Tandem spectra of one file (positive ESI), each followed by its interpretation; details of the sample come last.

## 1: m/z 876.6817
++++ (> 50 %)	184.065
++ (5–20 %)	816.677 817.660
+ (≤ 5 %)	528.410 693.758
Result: Ion formula probably C52H95NO7P+. A better scan would help confirm this. Retention 23.4 min.
Assigned peaks: 816.677 C51H93O5P+•

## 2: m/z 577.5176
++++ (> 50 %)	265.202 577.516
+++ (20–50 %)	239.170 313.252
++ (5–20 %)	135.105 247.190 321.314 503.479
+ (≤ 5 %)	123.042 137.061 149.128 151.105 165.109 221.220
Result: Ion formula C37H69O4+; adduct and structure open. A better scan would help confirm this. Retention 23.3 min.

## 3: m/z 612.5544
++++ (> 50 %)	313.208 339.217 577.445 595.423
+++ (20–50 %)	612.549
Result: Ion formula C37H74NO5+; adduct and structure open. A better scan would help confirm this. Much of the strong signal is not assigned to this ion. Retention 23.3 min.

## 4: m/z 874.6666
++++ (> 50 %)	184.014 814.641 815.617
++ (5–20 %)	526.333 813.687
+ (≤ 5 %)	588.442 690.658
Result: Ion formula probably C52H93NO7P+. A better scan would help confirm this. Retention 23.0 min.
Assigned peaks: 815.617 C49H86NO6P+•

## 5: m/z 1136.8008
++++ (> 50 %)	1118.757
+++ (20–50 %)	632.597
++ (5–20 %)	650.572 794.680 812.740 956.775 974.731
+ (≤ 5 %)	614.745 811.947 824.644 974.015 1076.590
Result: Ion formula probably C60H114NO18+. A better scan would help confirm this. Much of the strong signal is not assigned to this ion. Retention 23.8 min.

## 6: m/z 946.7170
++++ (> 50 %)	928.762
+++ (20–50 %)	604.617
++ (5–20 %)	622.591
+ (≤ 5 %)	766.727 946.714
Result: Ion formula C52H100NO13+; adduct and structure open. A better scan would help confirm this. Much of the strong signal is not assigned to this ion. Retention 23.1 min.

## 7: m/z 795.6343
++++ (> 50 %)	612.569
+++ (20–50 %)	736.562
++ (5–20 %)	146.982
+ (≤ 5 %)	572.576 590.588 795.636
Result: Ion C44H89N2NaO6P+, likely [M+Na]+ of C44H89N2O6P; structure open. Likely class: Sphingolipids. Retention 22.8 min.
Assigned peaks: 146.982 C2H5NaO4P+; 612.569 C39H75NNaO2+ (C5H14NO4P lost); 736.562 C41H80NNaO6P+ (C3H9N lost); 795.636 C44H89N2NaO6P+ (precursor)

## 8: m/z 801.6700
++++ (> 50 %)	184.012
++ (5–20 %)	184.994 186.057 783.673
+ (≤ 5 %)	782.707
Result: Ion formula probably C46H92N2O6P+. The selected precursor is its M+2 isotope peak. Retention 23.1 min.

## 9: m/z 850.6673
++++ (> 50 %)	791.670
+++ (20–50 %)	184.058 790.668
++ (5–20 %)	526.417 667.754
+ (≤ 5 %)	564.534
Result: Ion formula probably C50H93NO7P+. A better scan would help confirm this. Retention 23.9 min.
Assigned peaks: 791.670 C49H92O5P+ (CHNO2 lost)

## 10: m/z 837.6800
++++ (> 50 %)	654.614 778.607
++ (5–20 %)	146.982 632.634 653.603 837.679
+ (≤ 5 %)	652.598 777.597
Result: Probably SM 42:1;O2, C47H95N2O6P, as [M+Na]+. Retention 23.6 min.
Assigned peaks: 146.982 C2H5NaO4P+; 654.614 C42H81NNaO2+ (C5H14NO4P lost); 778.607 C44H86NNaO6P+ (C3H9N lost); 837.679 C47H95N2NaO6P+ (precursor)

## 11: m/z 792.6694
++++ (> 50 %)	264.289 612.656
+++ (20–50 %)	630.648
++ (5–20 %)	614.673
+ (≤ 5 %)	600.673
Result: Probably HexCer 42:2;O2, C48H91NO8, as [M+H-H2O]+. A better scan would help confirm this. Retention 23.5 min.

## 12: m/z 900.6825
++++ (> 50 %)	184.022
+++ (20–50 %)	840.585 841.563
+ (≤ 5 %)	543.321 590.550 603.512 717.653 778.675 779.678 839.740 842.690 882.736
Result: Ion formula probably C54H95NO7P+. A better scan would help confirm this. Much of the strong signal is not assigned to this ion. Retention 22.9 min.

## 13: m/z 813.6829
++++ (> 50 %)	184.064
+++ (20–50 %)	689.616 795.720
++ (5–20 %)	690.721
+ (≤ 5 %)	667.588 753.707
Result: Tentatively the lipid SM 42:2;O2 (C47H93N2O6P, [M+H]+). Retention 23.1 min.

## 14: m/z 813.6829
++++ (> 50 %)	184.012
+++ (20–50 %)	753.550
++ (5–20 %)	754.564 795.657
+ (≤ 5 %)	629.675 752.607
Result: Ion formula probably C47H94N2O6P+. Retention 23.7 min.

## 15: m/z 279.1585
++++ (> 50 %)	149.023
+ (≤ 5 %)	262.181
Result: Ion C16H23O4+, likely [M+H]+ of C16H22O4; structure open. Likely class: Benzene and substituted derivatives. Retention 23.7 min.
Assigned peaks: 149.023 C8H5O3+ (C8H18O lost)
Ranked candidates for C16H22O4 [M+H]+: Dibutyl phthalate, CCCCOC(=O)c1ccccc1C(=O)OCCCC (27%); Diisobutyl phthalate, CC(C)COC(=O)c1ccccc1C(=O)OCC(C)C (6%); Octyl hydrogen phthalate, CCCCCCCCOC(=O)c1ccccc1C(=O)O (5%); something else (62%)

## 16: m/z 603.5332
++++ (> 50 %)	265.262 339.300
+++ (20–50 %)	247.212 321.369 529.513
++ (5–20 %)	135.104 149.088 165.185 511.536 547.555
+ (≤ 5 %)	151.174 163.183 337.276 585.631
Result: Ion formula C39H71O4+; adduct and structure open. A better scan would help confirm this. Much of the strong signal is not assigned to this ion. Retention 23.4 min.

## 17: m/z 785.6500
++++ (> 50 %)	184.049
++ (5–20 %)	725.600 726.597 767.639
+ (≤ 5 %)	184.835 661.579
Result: Tentatively the lipid SM 40:2;O2 (C45H89N2O6P, [M+H]+). A better scan would help confirm this. Retention 22.7 min.
Assigned peaks: 767.639 C45H88N2O5P+ (H2O lost)

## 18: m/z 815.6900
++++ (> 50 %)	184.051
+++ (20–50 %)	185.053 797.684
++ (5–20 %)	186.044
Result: Ion formula probably C47H94N2O6P+. The selected precursor is its M+2 isotope peak. Retention 23.2 min.

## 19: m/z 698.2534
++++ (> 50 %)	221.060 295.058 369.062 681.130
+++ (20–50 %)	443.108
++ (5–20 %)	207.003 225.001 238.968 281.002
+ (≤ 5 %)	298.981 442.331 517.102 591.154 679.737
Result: Likely siloxane background ion. A better scan would help confirm this. Retention 23.2 min.

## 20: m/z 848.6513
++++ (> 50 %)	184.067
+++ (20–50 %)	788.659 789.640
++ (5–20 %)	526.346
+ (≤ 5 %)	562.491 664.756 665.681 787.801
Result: Ion formula probably C50H91NO7P+. A better scan would help confirm this. Retention 22.8 min.

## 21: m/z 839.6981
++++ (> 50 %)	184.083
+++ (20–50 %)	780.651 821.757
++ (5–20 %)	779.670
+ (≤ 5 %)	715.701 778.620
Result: Ion formula probably C49H96N2O6P+. A better scan would help confirm this. Retention 23.4 min.

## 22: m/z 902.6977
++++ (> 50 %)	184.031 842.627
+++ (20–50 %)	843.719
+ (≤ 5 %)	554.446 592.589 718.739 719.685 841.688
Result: Ion formula probably C54H97NO7P+. A better scan would help confirm this. Retention 23.7 min.

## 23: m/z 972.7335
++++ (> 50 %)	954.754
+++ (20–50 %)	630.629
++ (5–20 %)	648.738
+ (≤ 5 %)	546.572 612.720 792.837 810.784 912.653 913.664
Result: Ion formula probably C54H102NO13+. A better scan would help confirm this. Much of the strong signal is not assigned to this ion. Retention 23.1 min.

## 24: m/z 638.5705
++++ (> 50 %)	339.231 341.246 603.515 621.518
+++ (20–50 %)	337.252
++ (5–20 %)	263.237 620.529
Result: Ion formula C39H76NO5+; adduct and structure open. A better scan would help confirm this. Retention 23.5 min.

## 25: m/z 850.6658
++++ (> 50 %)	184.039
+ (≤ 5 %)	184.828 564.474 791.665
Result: Ion C50H93NO7P+, likely [M+H]+ of C50H92NO7P; structure open. Likely class: Glycerophospholipids. A better scan would help confirm this. Retention 23.0 min.
Assigned peaks: 184.039 C11H6NO2+

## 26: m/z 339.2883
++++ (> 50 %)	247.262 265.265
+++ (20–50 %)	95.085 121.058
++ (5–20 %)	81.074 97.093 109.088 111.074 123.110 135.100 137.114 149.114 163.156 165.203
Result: Ion formula C21H39O3+; adduct and structure open. A better scan would help confirm this. Much of the strong signal is not assigned to this ion. Retention 23.4 min.

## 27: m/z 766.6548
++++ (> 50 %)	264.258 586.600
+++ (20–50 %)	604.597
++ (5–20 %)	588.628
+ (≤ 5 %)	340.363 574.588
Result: Ion formula C46H88NO7+; adduct and structure open. A better scan would help confirm this. Retention 23.6 min.

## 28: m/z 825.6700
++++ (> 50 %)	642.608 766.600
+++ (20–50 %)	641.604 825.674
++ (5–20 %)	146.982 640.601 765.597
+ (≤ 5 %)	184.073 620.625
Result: Ion formula probably C46H93N2NaO6P+. The selected precursor is its M+2 isotope peak. Retention 23.9 min.

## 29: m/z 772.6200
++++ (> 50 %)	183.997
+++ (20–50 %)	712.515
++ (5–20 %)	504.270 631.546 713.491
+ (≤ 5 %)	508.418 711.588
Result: Ion formula probably C44H87NO7P+. A better scan would help confirm this. Much of the strong signal is not assigned to this ion. Retention 22.8 min.

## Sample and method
Sample origin: Homo sapiens
MS platform: LTQ Velos ETD
Material: blood plasma
Clinical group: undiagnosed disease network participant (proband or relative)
Method: LC-MS/MS lipidomics, positive mode
Project: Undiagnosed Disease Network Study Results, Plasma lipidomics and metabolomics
